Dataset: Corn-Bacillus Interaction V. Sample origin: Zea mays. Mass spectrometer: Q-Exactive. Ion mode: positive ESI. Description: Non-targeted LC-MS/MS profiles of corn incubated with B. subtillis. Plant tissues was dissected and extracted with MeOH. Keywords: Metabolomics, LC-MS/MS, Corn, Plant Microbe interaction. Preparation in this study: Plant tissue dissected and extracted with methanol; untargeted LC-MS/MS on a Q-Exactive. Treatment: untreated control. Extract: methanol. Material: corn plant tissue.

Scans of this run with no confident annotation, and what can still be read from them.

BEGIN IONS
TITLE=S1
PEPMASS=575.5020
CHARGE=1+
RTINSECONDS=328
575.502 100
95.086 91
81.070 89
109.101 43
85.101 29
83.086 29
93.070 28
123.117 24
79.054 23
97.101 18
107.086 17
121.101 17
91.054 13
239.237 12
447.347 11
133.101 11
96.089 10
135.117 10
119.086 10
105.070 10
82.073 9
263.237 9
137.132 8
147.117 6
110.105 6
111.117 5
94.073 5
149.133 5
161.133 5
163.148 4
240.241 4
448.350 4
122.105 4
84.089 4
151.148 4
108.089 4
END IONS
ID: Tentative composition C37H67O4+. This spectrum alone may not be enough to confirm it. (p = 0.56).
Assigned peaks: m/z 79.054 C6H7+ | m/z 81.070 C6H9+ | m/z 83.086 C6H11+ | m/z 85.101 C6H13+ | m/z 91.054 C7H7+ | m/z 93.070 C7H9+ | m/z 95.086 C7H11+ | m/z 97.101 C7H13+ | m/z 105.070 C8H9+ | m/z 107.086 C8H11+ | m/z 109.101 C8H13+ | m/z 111.117 C8H15+ | m/z 119.086 C9H11+ | m/z 121.101 C9H13+ | m/z 133.101 C10H13+ | m/z 135.117 C10H15+ | m/z 137.132 C10H17+ | m/z 147.117 C11H15+ | m/z 149.133 C11H17+ | m/z 161.133 C12H17+ | m/z 163.148 C12H19+ | m/z 239.237 C16H31O+ | m/z 263.237 C18H31O+ | m/z 447.347 C28H47O4+ (loss of C9H20) | m/z 575.502 C37H67O4+ precursor

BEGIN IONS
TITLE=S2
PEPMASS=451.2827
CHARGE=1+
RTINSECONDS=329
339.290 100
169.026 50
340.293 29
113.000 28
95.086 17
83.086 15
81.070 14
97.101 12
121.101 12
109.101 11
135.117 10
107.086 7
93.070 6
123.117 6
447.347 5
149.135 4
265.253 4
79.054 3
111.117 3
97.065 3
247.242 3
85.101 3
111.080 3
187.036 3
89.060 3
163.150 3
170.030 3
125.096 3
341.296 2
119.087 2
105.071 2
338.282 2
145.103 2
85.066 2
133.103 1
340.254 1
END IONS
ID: [M+H]+ of C22H43O7P; a weak lead is CCCCCCCCC=CCCCCCCCC(=O)OCC(O)COP(=O)(O)OC or something close to it. Class: Glycerophospholipids. (p = 0.63).
Ranked candidates for C22H43O7P [M+H]+: CCCCCCCCC=CCCCCCCCC(=O)OCC(O)COP(=O)(O)OC 0.63 | CCCCCCCCC=CCCCCCCCC(=O)OC(CO)COP(=O)(O)OC 0.08 | something else 0.29
Assigned peaks: m/z 81.070 C6H9+ | m/z 83.086 C6H11+ | m/z 93.070 C7H9+ | m/z 95.086 C7H11+ | m/z 97.101 C7H13+ | m/z 107.086 C8H11+ | m/z 109.101 C8H13+ | m/z 113.000 CH6O4P+ | m/z 121.101 C9H13+ | m/z 135.117 C10H15+ | m/z 169.026 C4H10O5P+ | m/z 339.290 C21H39O3+ (loss of CH5O4P)

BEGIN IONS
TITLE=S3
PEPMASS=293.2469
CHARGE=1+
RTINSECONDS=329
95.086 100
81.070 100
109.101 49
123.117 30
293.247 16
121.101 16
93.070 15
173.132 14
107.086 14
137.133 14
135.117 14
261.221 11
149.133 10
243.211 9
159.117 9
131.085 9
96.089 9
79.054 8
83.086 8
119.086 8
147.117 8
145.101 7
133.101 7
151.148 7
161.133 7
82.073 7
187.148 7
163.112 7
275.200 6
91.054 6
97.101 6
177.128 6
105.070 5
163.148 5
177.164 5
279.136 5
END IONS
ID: A weak lead: FA 18:3 methyl ester, C19H32O2, [M+H]+. (p = 0.54).
Assigned peaks: m/z 79.054 C6H7+ | m/z 81.070 C6H9+ | m/z 83.086 C6H11+ | m/z 91.054 C7H7+ | m/z 93.070 C7H9+ | m/z 95.086 C7H11+ (loss of C12H22O2) | m/z 97.101 C7H13+ (loss of C12H20O2) | m/z 105.070 C8H9+ (loss of C11H24O2) | m/z 107.086 C8H11+ (loss of C11H22O2) | m/z 109.101 C8H13+ (loss of C11H20O2) | m/z 119.086 C9H11+ (loss of C10H22O2) | m/z 121.101 C9H13+ (loss of C10H20O2) | m/z 131.085 C10H11+ (loss of C9H22O2) | m/z 133.101 C10H13+ (loss of C9H20O2) | m/z 135.117 C10H15+ (loss of C9H18O2) | m/z 137.133 C10H17+ (loss of C9H16O2) | m/z 145.101 C11H13+ (loss of C8H20O2) | m/z 147.117 C11H15+ (loss of C8H18O2) | m/z 149.133 C11H17+ (loss of C8H16O2) | m/z 151.148 C11H19+ (loss of C8H14O2) | m/z 159.117 C12H15+ (loss of C7H18O2) | m/z 161.133 C12H17+ (loss of C7H16O2) | m/z 163.112 C11H15O+ (loss of C8H18O) | m/z 163.148 C12H19+ (loss of C7H14O2) | m/z 177.128 C12H17O+ (loss of C7H16O) | m/z 177.164 C13H21+ (loss of C6H12O2) | m/z 243.211 C18H27+ (loss of CH6O2) | m/z 261.221 C18H29O+ (loss of CH4O) | m/z 293.247 C19H33O2+ precursor

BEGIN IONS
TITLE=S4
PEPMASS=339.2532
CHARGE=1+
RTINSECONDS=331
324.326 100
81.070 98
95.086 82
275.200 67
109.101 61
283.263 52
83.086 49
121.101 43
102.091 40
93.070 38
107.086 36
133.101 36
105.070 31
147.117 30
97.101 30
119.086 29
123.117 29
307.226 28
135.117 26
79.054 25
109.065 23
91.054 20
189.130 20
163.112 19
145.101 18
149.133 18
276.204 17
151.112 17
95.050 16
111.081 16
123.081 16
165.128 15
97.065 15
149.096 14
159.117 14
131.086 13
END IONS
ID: Ion C20H35O4+, likely [M+H]+ of C20H34O4; structure open. (p = 0.84).
Ranked candidates for C20H34O4 [M+H]+: dimethyl octadeca-6,9-dienedioate, COC(=O)CCCCC=CCC=CCCCCCCCC(=O)OC 0.10 | something else 0.90
Assigned peaks: m/z 79.054 C6H7+ | m/z 81.070 C6H9+ | m/z 83.086 C6H11+ | m/z 91.054 C7H7+ | m/z 93.070 C7H9+ | m/z 95.050 C6H7O+ | m/z 95.086 C7H11+ | m/z 97.065 C6H9O+ | m/z 97.101 C7H13+ | m/z 105.070 C8H9+ | m/z 107.086 C8H11+ | m/z 109.065 C7H9O+ | m/z 109.101 C8H13+ | m/z 111.081 C7H11O+ | m/z 119.086 C9H11+ | m/z 121.101 C9H13+ | m/z 123.081 C8H11O+ | m/z 131.086 C10H11+ | m/z 133.101 C10H13+ | m/z 135.117 C10H15+ | m/z 145.101 C11H13+ (loss of C9H22O4) | m/z 147.117 C11H15+ (loss of C9H20O4) | m/z 149.096 C10H13O+ (loss of C10H22O3) | m/z 149.133 C11H17+ (loss of C9H18O4) | m/z 151.112 C10H15O+ (loss of C10H20O3) | m/z 159.117 C12H15+ (loss of C8H20O4) | m/z 163.112 C11H15O+ (loss of C9H20O3) | m/z 165.128 C11H17O+ (loss of C9H18O3) | m/z 275.200 C18H27O2+ (loss of C2H8O2) | m/z 283.263 C18H35O2+ (loss of C2O2) | m/z 307.226 C19H31O3+ (loss of CH4O)

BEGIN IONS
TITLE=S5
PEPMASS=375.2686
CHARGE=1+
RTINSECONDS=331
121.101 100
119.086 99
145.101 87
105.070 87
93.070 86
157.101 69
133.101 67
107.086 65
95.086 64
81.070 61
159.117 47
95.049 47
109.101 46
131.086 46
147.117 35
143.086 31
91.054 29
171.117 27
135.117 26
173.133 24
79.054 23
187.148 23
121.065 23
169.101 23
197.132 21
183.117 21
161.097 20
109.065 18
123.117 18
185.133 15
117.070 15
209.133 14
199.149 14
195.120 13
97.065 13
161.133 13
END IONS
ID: Tentative composition C27H35O+. (p = 0.74).
Ranked candidates: 3-hydroxy-10'-apo-alpha-carotenal, CC(C=CC=O)=CC=CC=C(C)C=CC=C(C)C=CC1C(C)=CC(O)CC1(C)C as [M+H-H2O]+ 0.13 | CC(C=CC=O)=CC=CC=C(C)C=CC=C(C)C=CC1C(C)=CC=CC1(C)C as [M+H]+ (in silico) 0.09 | something else 0.78
Assigned peaks: m/z 79.054 C6H7+ | m/z 81.070 C6H9+ | m/z 91.054 C7H7+ | m/z 93.070 C7H9+ | m/z 95.049 C6H7O+ | m/z 95.086 C7H11+ | m/z 97.065 C6H9O+ | m/z 105.070 C8H9+ | m/z 107.086 C8H11+ | m/z 109.065 C7H9O+ | m/z 109.101 C8H13+ | m/z 117.070 C9H9+ | m/z 119.086 C9H11+ | m/z 121.065 C8H9O+ | m/z 121.101 C9H13+ | m/z 131.086 C10H11+ | m/z 133.101 C10H13+ | m/z 135.117 C10H15+ | m/z 143.086 C11H11+ | m/z 145.101 C11H13+ | m/z 147.117 C11H15+ | m/z 157.101 C12H13+ | m/z 159.117 C12H15+ | m/z 161.097 C11H13O+ | m/z 161.133 C12H17+ | m/z 169.101 C13H13+ | m/z 171.117 C13H15+ | m/z 173.133 C13H17+ | m/z 183.117 C14H15+ (loss of C13H20O) | m/z 185.133 C14H17+ (loss of C13H18O) | m/z 187.148 C14H19+ (loss of C13H16O) | m/z 197.132 C15H17+ (loss of C12H18O) | m/z 199.149 C15H19+ (loss of C12H16O) | m/z 209.133 C16H17+ (loss of C11H18O)

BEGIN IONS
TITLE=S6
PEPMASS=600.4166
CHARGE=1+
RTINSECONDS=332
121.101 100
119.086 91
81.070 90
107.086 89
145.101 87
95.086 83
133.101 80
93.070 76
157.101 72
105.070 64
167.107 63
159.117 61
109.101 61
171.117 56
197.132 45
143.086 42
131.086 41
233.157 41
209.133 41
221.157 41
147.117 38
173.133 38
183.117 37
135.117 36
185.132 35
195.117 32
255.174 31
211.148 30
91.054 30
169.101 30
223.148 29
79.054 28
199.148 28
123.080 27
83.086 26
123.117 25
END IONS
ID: By mass alone: 173.133 C13H17+, 171.117 C13H15+, 169.101 C13H13+, 159.117 C12H15+, 157.101 C12H13+, 147.117 C11H15+, 145.101 C11H13+, 143.086 C11H11+, 135.117 C10H15+, 133.101 C10H13+, 131.086 C10H11+, 121.101 C9H13+, 119.086 C9H11+, 109.101 C8H13+, 107.086 C8H11+, 105.070 C8H9+, 95.086 C7H11+, 93.070 C7H9+, 91.054 C7H7+, 83.086 C6H11+, 81.070 C6H9+, 79.054 C6H7+. No formula scored well. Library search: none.

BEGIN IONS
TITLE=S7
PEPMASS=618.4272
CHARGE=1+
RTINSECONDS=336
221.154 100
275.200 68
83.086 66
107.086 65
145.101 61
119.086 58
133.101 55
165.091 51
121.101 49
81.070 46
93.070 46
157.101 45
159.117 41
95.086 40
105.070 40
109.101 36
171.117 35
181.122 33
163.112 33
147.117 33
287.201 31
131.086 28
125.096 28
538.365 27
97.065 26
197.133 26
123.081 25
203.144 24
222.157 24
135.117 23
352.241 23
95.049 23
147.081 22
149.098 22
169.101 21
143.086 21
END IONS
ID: By mass alone: 171.117 C13H15+, 169.101 C13H13+, 159.117 C12H15+, 157.101 C12H13+, 147.117 C11H15+, 145.101 C11H13+, 143.086 C11H11+, 135.117 C10H15+, 133.101 C10H13+, 131.086 C10H11+, 121.101 C9H13+, 119.086 C9H11+, 109.101 C8H13+, 107.086 C8H11+, 105.070 C8H9+, 95.086 C7H11+, 93.070 C7H9+, 83.086 C6H11+, 81.070 C6H9+. Tentative formulas, best first: C36H61NO5P+ (100% of fragment height). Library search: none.

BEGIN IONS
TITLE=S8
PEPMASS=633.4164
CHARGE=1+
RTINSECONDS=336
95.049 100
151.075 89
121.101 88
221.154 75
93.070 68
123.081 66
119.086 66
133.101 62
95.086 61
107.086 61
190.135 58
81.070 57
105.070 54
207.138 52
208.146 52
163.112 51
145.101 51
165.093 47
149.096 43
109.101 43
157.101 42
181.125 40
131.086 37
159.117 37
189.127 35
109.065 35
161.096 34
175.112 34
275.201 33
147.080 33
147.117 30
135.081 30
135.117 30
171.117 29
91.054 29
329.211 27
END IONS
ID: Ion C31H62NaO11+, likely [M+Na]+ of C31H62O11; structure open. This ion alone may not settle the call. (p = 0.79).
Assigned peaks: m/z 81.070 C6H9+ | m/z 91.054 C7H7+ | m/z 93.070 C7H9+ | m/z 95.049 C6H7O+ | m/z 95.086 C7H11+ | m/z 105.070 C8H9+ | m/z 107.086 C8H11+ | m/z 109.065 C7H9O+ | m/z 109.101 C8H13+ | m/z 119.086 C9H11+ | m/z 121.101 C9H13+ | m/z 123.081 C8H11O+ | m/z 131.086 C10H11+ | m/z 133.101 C10H13+ | m/z 135.081 C9H11O+ | m/z 135.117 C10H15+ | m/z 145.101 C11H13+ | m/z 147.080 C10H11O+ | m/z 147.117 C11H15+ | m/z 149.096 C10H13O+ | m/z 151.075 C9H11O2+ | m/z 157.101 C12H13+ | m/z 159.117 C12H15+ | m/z 161.096 C11H13O+ | m/z 163.112 C11H15O+ | m/z 171.117 C13H15+ | m/z 175.112 C12H15O+ | m/z 189.127 C13H17O+ | m/z 190.135 C13H18O+• | m/z 207.138 C13H19O2+ | m/z 208.146 C13H20O2+• | m/z 221.154 C14H21O2+ | m/z 275.201 C18H27O2+ | m/z 329.211 C21H29O3+

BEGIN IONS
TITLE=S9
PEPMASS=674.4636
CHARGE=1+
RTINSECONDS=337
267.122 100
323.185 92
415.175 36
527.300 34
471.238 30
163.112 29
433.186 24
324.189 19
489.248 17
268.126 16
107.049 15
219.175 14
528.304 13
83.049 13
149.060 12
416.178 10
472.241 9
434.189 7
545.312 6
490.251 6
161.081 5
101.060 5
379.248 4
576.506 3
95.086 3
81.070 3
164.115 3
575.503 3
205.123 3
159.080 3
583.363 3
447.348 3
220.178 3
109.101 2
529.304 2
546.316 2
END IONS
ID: Likely CC(C)(C)c1cc(CCC(=O)OCC(CO)(CO)COC(=O)CCc2cc(C(C)(C)C)c(O)c(C(C)(C)C)c2)cc(C(C)(C)C)c1O (C39H60O8, [M+NH4]+). (p = 0.76).
Ranked candidates for C39H60O8 [M+NH4]+: CC(C)(C)c1cc(CCC(=O)OCC(CO)(CO)COC(=O)CCc2cc(C(C)(C)C)c(O)c(C(C)(C)C)c2)cc(C(C)(C)C)c1O 0.76 | something else 0.24
Assigned peaks: m/z 83.049 C5H7O+ | m/z 101.060 C5H9O2+ | m/z 107.049 C7H7O+ hydroxybenzyl | m/z 149.060 C9H9O2+ | m/z 161.081 C7H13O4+ | m/z 163.112 C11H15O+ | m/z 219.175 C15H23O+ (*Cc1cc(C(C)(C)C)c(O)c(C(C)(C)C)c1) | m/z 267.122 C14H19O5+ | m/z 323.185 C18H27O5+ | m/z 433.186 C23H29O8+ | m/z 489.248 C27H37O8+ (loss of C12H27N) | m/z 545.312 C31H45O8+ (loss of C8H19N)

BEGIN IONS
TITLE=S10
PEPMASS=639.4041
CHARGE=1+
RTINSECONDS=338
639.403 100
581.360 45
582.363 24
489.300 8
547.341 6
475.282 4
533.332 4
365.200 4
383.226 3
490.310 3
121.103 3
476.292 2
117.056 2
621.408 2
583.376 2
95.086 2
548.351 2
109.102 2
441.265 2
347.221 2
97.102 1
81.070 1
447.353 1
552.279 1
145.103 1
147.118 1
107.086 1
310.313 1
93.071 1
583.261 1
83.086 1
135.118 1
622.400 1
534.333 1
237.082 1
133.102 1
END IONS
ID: Tentative composition C40H56NaO5+. This scan alone may not settle the call. (p = 0.63).
Assigned peaks: m/z 95.086 C7H11+ | m/z 109.102 C8H13+ | m/z 117.056 C5H9O3+ | m/z 441.265 C27H37O5+ (loss of C13H19Na) | m/z 639.403 C40H56NaO5+ precursor

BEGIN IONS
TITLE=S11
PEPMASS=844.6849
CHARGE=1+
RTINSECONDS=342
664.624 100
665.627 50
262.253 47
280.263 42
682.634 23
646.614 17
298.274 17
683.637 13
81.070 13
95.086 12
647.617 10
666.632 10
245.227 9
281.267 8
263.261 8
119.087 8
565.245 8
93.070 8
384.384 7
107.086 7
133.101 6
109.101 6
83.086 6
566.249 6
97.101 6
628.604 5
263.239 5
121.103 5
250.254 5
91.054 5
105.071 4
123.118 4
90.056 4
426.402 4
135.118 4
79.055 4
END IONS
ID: A weak lead: HexCer 42:1;O4, C48H93NO10, [M+H]+. (p = 0.61).
Assigned peaks: m/z 81.070 C6H9+ | m/z 83.086 C6H11+ | m/z 90.056 C3H8NO2+ | m/z 91.054 C7H7+ | m/z 93.070 C7H9+ | m/z 95.086 C7H11+ | m/z 97.101 C7H13+ | m/z 107.086 C8H11+ | m/z 109.101 C8H13+ | m/z 133.101 C10H13+ | m/z 245.227 C18H29+ | m/z 250.254 C17H32N+ | m/z 262.253 C18H32N+ | m/z 280.263 C18H34NO+ | m/z 298.274 C18H36NO2+ | m/z 384.384 C24H50NO2+ | m/z 646.614 C42H80NO3+ (loss of C6H14O7) | m/z 664.624 C42H82NO4+ (loss of C6H12O6) | m/z 682.634 C42H84NO5+ (loss of C6H10O5) | m/z 683.637 C46H83O3+ (loss of C2H11NO7)

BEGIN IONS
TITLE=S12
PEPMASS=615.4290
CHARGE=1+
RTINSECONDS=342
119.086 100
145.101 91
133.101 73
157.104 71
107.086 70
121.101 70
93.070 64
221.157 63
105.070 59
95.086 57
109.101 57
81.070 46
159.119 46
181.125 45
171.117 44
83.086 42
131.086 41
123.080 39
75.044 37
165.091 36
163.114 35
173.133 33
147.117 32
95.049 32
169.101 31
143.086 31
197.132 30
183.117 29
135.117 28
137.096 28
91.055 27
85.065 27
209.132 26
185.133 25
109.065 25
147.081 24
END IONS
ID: By mass alone: 173.133 C13H17+, 171.117 C13H15+, 169.101 C13H13+, 147.117 C11H15+, 145.101 C11H13+, 143.086 C11H11+, 135.117 C10H15+, 133.101 C10H13+, 131.086 C10H11+, 121.101 C9H13+, 119.086 C9H11+, 109.101 C8H13+, 107.086 C8H11+, 105.070 C8H9+, 95.086 C7H11+, 93.070 C7H9+, 91.055 C7H7+, 85.065 C5H9O+, 83.086 C6H11+, 81.070 C6H9+, 75.044 C3H7O2+. No formula scored well. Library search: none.

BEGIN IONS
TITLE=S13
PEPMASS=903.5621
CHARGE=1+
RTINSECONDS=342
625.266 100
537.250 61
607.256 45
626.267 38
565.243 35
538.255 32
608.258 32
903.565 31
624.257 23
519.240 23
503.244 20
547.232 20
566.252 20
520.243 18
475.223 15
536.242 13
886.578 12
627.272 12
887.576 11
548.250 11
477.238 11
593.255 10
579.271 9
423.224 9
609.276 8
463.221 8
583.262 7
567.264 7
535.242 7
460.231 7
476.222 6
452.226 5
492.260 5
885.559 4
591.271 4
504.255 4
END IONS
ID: Tentative composition C55H75N4O7+. Class: Tetrapyrroles and derivatives. (p = 0.82).
Ranked candidates for C55H74N4O7 [M+H]+: C=Cc1c(C)c2cc3nc(c4c5nc(cc6[nH]c(cc1[nH]2)c(C)c6CC)C(C)=C5C(=O)OC4(O)C(=O)OC)C(CCC(=O)OCC=C(C)CCCC(C)CCCC(C)CCCC(C)C)C3C 0.14 | something else 0.86
Assigned peaks: m/z 423.224 C20H31N4O6+ | m/z 460.231 C25H34NO7+ | m/z 475.223 C28H31N2O5+ | m/z 476.222 C32H30NO3+ | m/z 477.238 C28H33N2O5+ | m/z 520.243 C29H34N3O6+ | m/z 535.242 C30H35N2O7+ | m/z 537.250 C32H33N4O4+ | m/z 538.255 C29H36N3O7+ | m/z 547.232 C33H31N4O4+ | m/z 548.250 C31H36N2O7+• | m/z 565.243 C33H33N4O5+ | m/z 566.252 C35H36NO6+ | m/z 567.264 C33H35N4O5+ | m/z 579.271 C37H39O6+ | m/z 591.271 C38H39O6+ | m/z 593.255 C37H37O7+ | m/z 607.256 C35H35N4O6+ | m/z 624.257 C35H36N4O7+• | m/z 625.266 C35H37N4O7+ | m/z 903.565 C55H75N4O7+ precursor

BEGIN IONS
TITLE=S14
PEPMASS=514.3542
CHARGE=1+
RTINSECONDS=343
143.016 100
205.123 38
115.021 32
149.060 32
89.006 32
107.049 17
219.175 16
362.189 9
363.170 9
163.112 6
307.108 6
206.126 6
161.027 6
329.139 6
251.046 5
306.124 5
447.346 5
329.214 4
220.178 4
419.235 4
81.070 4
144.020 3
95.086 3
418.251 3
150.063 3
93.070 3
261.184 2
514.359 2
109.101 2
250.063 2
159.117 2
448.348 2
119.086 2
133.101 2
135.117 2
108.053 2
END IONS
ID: Ion formula C31H48NO5+; adduct and structure open. This scan alone may not settle the call. Some main peaks are unassigned, so the spectrum may be mixed.

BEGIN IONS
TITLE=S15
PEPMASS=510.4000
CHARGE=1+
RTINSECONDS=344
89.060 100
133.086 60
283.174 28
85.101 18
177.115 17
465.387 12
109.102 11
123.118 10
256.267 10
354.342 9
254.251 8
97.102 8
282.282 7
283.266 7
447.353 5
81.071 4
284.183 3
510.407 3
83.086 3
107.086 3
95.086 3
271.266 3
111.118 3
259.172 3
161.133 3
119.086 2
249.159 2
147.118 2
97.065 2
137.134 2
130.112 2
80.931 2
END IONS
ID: Ion C26H56NO8+, likely [M+NH4]+ of C26H52O8; structure open. (p = 0.75).
Ranked candidates for C26H52O8 [M+NH4]+: CCCCCCCCCCCCCC(=O)OCCOCCOCCOCCOCCOCCO 0.28 | something else 0.72
Assigned peaks: m/z 85.101 C6H13+ | m/z 89.060 C4H9O2+ | m/z 97.102 C7H13+ | m/z 109.102 C8H13+ | m/z 133.086 C6H13O3+ | m/z 177.115 C11H15NO+• | m/z 283.174 C12H27O7+

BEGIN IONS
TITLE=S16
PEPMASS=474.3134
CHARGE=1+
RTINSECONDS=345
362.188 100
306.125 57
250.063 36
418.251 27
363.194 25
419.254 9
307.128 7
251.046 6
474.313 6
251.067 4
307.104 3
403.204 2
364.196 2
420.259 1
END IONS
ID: Tentative composition C28H45NO3P+. Class: Benzene and substituted derivatives. (p = 0.72).
Ranked candidates for C28H44NO3P [M+H]+: CC(C)(C)c1ccc(OP(N)(=O)Oc2ccc(C(C)(C)C)cc2C(C)(C)C)c(C(C)(C)C)c1 (in silico) 0.18 | something else 0.82
Assigned peaks: m/z 250.063 C12H13NO3P+ | m/z 306.125 C16H21NO3P+ (loss of C12H24) | m/z 362.188 C20H29NO3P+ (loss of C8H16) | m/z 418.251 C24H37NO3P+ (loss of C4H8) | m/z 474.313 C28H45NO3P+ precursor
